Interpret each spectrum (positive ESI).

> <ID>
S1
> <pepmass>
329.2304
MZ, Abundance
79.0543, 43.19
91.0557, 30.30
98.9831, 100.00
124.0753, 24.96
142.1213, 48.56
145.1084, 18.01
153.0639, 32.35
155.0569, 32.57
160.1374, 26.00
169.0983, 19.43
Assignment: Best ion formula, uncertain: C18H33O5+. The call may need more than this one scan. Some main peaks are unassigned, so the spectrum may be mixed. Observed at 16.8 min.

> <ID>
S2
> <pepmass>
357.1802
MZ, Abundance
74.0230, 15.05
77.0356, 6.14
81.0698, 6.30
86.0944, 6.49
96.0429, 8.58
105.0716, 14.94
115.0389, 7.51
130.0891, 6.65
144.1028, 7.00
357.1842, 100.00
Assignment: Fragments with one fitting formula: 144.1028 C7H14NO2+, 115.0389 C5H7O3+, 81.0698 C6H9+, 74.0230 C2H4NO2+. Observed at 16.8 min.

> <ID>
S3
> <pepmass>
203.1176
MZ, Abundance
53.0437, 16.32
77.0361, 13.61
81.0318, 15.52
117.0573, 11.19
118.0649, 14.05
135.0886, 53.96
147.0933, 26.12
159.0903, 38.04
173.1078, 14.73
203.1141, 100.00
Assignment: Mass differences fit CH2O to 173.1078. Fragments with one fitting formula: 118.0649 C8H8N+. Observed at 16.8 min.

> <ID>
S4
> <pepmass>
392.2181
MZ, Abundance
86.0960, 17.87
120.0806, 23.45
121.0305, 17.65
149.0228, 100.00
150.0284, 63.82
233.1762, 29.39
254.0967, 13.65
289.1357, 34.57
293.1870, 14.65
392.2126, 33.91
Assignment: Fragments with one fitting formula: 120.0806 C8H10N+, 86.0960 C5H12N+. Observed at 16.8 min.

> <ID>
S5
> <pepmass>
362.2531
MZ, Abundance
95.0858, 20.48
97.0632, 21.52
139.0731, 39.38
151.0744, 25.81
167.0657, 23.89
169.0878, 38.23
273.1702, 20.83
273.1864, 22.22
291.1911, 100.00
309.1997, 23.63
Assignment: Best ion formula, uncertain: C18H36NO6+. Some main peaks are unassigned, so the spectrum may be mixed. Observed at 16.9 min.

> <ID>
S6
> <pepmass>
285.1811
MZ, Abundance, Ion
56.0527, 3.59, 
86.0970, 16.98, C5H12N+
98.0955, 10.96, C6H12N+
99.0549, 4.10, C4H7N2O+
127.0520, 6.55, 
127.1227, 31.01, C7H15N2+
144.1018, 100.00, C7H14NO2+
155.1186, 62.79, C8H15N2O+
183.1134, 28.78, C9H15N2O2+
239.1797, 4.12, 
Assignment: C14H25N2O4+; most likely C14H24N2O4 as [M+H]+. No structure assigned. Estimated probability 0.88. Observed at 16.9 min.

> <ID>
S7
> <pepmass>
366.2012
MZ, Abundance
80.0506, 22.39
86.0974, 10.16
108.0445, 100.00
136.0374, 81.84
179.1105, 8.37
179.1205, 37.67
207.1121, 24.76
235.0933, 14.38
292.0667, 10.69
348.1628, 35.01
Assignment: Fragments with one fitting formula: 86.0974 C5H12N+, 80.0506 C5H6N+. Observed at 16.9 min.

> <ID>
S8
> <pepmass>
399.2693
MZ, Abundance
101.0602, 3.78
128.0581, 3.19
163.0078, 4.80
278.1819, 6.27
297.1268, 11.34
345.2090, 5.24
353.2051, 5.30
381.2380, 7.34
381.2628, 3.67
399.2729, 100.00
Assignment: No annotation. Observed at 16.9 min.

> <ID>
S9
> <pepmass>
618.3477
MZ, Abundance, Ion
70.0683, 11.54, 
215.1346, 32.44, 
243.1327, 22.81, 
263.1382, 100.00, C14H19N2O3+
279.1354, 31.62, C14H19N2O4+
350.1345, 5.92, C16H20N3O6+
376.2093, 6.14, 
376.2371, 11.51, 
410.1999, 11.21, 
618.3485, 50.85, precursor
Assignment: Best ion formula, uncertain: C31H48N5O8+. Estimated probability 0.57. Observed at 16.9 min.
Candidates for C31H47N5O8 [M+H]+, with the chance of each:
  10% CC(C)CC(NC(=O)C(N)CCC(=O)O)C(=O)NC(CC(C)C)C(=O)N1CCCC1C(=O)NC(Cc1ccccc1)C(=O)O (in silico)
  4% CCC(C)C(NC(=O)C(N)CCC(=O)O)C(=O)NC(CC(C)C)C(=O)N1CCCC1C(=O)NC(Cc1ccccc1)C(=O)O (in silico)
  86% none of these

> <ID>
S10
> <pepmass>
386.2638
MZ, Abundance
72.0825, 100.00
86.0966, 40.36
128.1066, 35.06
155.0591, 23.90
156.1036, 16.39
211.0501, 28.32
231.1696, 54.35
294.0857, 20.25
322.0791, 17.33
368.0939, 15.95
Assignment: C19H36N3O5+; most likely C19H35N3O5 as [M+H]+. No structure assigned. Observed at 16.9 min.

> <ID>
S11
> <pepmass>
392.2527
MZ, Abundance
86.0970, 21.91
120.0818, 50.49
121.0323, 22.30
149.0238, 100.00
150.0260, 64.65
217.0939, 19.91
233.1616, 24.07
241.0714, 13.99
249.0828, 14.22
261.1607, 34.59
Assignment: Fragments with one fitting formula: 120.0818 C8H10N+, 86.0970 C5H12N+. Observed at 16.9 min.

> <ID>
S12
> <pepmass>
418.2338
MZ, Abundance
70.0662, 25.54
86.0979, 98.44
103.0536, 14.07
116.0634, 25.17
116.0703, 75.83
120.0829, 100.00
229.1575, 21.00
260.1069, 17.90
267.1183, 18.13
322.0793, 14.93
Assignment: Fragments with one fitting formula: 116.0703 C5H10NO2+, 70.0662 C4H8N+. Observed at 16.9 min.

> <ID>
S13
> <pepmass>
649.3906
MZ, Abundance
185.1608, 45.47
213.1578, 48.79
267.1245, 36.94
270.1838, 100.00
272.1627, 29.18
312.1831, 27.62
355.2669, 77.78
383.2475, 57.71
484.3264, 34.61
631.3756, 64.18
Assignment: Not annotated. Observed at 16.9 min.

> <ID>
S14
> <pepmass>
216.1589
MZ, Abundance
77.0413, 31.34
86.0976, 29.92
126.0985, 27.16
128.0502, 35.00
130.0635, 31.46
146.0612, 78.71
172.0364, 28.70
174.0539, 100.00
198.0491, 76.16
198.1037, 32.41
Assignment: C11H22NO3+; most likely C11H21NO3 as [M+H]+. No structure assigned. Some main peaks are unassigned, so the spectrum may be mixed. Observed at 16.9 min.

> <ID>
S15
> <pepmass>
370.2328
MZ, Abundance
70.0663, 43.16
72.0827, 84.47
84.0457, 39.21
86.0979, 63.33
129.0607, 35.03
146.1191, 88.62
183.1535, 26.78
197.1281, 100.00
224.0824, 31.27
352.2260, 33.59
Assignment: Fragments with one fitting formula: 84.0457 C4H6NO+, 70.0663 C4H8N+. Observed at 16.9 min.

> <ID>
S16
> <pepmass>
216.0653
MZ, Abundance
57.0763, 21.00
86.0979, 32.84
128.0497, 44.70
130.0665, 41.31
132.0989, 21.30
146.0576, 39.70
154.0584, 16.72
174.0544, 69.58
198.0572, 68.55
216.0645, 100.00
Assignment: C12H10NO3+; most likely C12H9NO3 as [M+H]+. No structure assigned. Observed at 17.0 min.

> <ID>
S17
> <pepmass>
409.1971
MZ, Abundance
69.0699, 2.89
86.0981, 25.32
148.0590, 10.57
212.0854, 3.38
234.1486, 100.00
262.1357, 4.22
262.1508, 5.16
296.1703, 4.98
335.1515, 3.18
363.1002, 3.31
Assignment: Not annotated. Observed at 17.0 min.

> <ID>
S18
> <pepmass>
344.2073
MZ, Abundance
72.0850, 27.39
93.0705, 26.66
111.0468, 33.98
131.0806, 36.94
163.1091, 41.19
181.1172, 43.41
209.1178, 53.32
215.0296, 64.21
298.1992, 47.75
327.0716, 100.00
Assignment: Fragments with one fitting formula: 131.0806 C5H11N2O2+, 93.0705 C7H9+. Observed at 17.0 min.

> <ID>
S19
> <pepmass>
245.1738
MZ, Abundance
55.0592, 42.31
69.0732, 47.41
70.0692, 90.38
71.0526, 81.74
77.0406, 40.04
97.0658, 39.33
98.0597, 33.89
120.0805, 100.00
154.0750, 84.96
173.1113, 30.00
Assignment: Fragments with one fitting formula: 120.0805 C8H10N+, 97.0658 C6H9O+. Observed at 17.0 min.

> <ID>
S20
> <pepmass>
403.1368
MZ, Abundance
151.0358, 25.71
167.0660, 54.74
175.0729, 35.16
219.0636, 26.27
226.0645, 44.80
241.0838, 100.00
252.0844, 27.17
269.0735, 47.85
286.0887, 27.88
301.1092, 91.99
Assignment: Mass differences fit C6H10O5 to 241.0838. Observed at 17.0 min.

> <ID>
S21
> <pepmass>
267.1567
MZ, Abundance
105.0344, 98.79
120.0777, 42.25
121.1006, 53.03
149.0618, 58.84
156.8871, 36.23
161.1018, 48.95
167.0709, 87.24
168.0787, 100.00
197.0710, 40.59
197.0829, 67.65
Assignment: Mass differences fit C6H10O4 to 121.1006. Ranked ion formulas (unconfirmed): C15H23O4+, score 0.12. Observed at 17.0 min.

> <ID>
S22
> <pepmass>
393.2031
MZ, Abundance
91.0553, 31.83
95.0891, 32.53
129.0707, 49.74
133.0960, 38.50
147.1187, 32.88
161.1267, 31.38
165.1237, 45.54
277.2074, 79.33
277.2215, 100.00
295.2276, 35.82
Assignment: Mass differences fit H3PO4 to 295.2276. Fragments with one fitting formula: 133.0960 C5H13N2O2+, 129.0707 C10H9+, 91.0553 C7H7+. Observed at 17.0 min.

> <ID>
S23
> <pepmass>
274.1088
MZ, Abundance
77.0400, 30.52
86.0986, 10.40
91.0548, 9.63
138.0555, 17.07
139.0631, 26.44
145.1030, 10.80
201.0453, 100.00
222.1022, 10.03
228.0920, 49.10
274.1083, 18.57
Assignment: Fragments with one fitting formula: 91.0548 C7H7+. Observed at 17.1 min.

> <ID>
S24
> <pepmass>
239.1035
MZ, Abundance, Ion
72.0831, 42.97, 
91.0524, 19.31, 
94.0280, 100.00, C5H4NO+
115.0539, 48.85, C9H7+
122.0228, 44.73, C6H4NO2+
156.8880, 25.34, 
175.0878, 46.88, C10H11N2O+
181.0786, 20.42, 
182.0869, 40.97, 
193.0957, 73.83, C10H13N2O2+
Assignment: Best ion formula, uncertain: C11H15N2O4+. Estimated probability 0.53. Observed at 17.1 min.

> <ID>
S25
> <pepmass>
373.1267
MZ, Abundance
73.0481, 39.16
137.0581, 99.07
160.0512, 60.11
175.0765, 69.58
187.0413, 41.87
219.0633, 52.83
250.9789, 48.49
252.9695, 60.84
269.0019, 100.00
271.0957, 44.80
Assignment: Best ion formula, uncertain: C20H21O7+. Some main peaks are unassigned, so the spectrum may be mixed. Observed at 17.1 min.

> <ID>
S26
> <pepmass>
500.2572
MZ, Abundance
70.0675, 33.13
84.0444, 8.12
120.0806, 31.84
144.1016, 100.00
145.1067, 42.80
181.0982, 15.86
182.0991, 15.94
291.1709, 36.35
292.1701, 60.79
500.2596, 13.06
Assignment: C26H35N4O6+; most likely C26H34N4O6 as [M+H]+. No structure assigned. What was isolated is the M+1 isotope of that ion. Estimated probability 0.73. Observed at 17.1 min.

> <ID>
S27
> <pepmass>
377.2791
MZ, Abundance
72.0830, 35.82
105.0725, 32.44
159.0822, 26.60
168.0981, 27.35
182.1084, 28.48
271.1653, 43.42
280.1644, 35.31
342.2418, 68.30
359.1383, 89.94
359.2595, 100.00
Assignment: Best ion formula, uncertain: C22H37N2O3+. Some main peaks are unassigned, so the spectrum may be mixed. Observed at 17.1 min.

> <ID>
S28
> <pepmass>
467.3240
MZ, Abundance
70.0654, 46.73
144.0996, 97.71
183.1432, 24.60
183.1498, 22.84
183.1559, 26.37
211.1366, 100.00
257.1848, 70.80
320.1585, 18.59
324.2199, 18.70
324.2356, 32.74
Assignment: Fragments with one fitting formula: 70.0654 C4H8N+. Observed at 17.1 min.

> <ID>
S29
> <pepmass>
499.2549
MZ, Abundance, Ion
70.0678, 22.02, 
116.0703, 4.46, C5H10NO2+
120.0804, 33.11, C8H10N+
144.1025, 100.00, C7H14NO2+
181.0980, 14.55, C9H13N2O2+
209.0916, 8.86, C10H13N2O3+
283.1428, 2.93, 
291.1694, 86.33, C16H23N2O3+
481.2478, 2.63, 
499.2486, 5.91, 
Assignment: C26H35N4O6+; most likely C26H34N4O6 as [M+H]+. No structure assigned. Estimated probability 0.81. Observed at 17.1 min.
Candidates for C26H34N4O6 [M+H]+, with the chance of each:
  13% CCOC(=O)C1CCCN1C(=O)C(Cc1ccccc1)NC(=O)C1CCCN1C(=O)C1CCC(=O)N1 (in silico)
  87% none of these

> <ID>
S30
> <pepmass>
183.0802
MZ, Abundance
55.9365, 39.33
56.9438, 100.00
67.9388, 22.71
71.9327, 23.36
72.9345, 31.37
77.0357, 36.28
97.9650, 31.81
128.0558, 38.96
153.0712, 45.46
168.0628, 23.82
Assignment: Best ion formula, uncertain: C13H11O+. Some main peaks are unassigned, so the spectrum may be mixed. Observed at 17.2 min.

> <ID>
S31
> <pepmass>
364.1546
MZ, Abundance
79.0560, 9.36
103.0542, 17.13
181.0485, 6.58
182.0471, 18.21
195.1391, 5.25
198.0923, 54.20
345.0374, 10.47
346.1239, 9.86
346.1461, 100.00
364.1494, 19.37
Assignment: Mass differences fit H2O to 346.1461. Fragments with one fitting formula: 103.0542 C8H7+. Observed at 17.2 min.

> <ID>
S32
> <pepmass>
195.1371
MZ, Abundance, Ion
51.0248, 14.01, 
67.0598, 13.38, 
70.0625, 16.42, 
77.0386, 100.00, C6H5+
79.0552, 76.46, C6H7+
83.0469, 19.36, 
91.0520, 20.28, 
93.0701, 25.22, C7H9+
135.1153, 22.79, 
163.0346, 37.55, 
Assignment: Best ion formula, uncertain: C12H19O2+. The call may need more than this one scan. Estimated probability 0.77. Observed at 17.2 min.

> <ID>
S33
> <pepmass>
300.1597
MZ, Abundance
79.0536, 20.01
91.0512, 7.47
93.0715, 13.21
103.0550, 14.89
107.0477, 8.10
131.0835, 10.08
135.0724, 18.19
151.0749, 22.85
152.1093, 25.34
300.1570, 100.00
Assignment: Best ion formula, uncertain: C18H22NO3+. Observed at 17.2 min.

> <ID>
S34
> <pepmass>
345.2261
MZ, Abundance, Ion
93.0700, 12.25, C7H9+
123.0775, 18.12, 
149.0968, 21.41, C10H13O+
186.0890, 11.55, 
217.1738, 21.39, 
219.1357, 12.54, 
237.1499, 10.24, 
273.1872, 24.99, C18H25O2+
291.1960, 100.00, C18H27O3+
309.2064, 12.76, C18H29O4+
Assignment: C18H33O6+; most likely C18H32O6 as [M+H]+. No structure assigned. Estimated probability 0.78. Observed at 17.2 min.
Candidates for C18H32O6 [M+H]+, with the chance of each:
  13% delta14-10-PhytoF, CCC(O)C=CC1OC(C(O)CCCCCCCC(=O)O)CC1O
  10% delta10-13-PhytoF, CCC1OC(C(O)C=CC(O)CCCCCCCC(=O)O)CC1O
  10% FA 18:2+4O, CCC(O)C1CC(O)C(C=CC(O)CCCCCCCC(=O)O)O1
  67% none of these

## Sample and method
Source given for the study: vinegar
Acquired on: Agilent 5977B,  TripleTOF5600
Material: commercial vinegar
Project: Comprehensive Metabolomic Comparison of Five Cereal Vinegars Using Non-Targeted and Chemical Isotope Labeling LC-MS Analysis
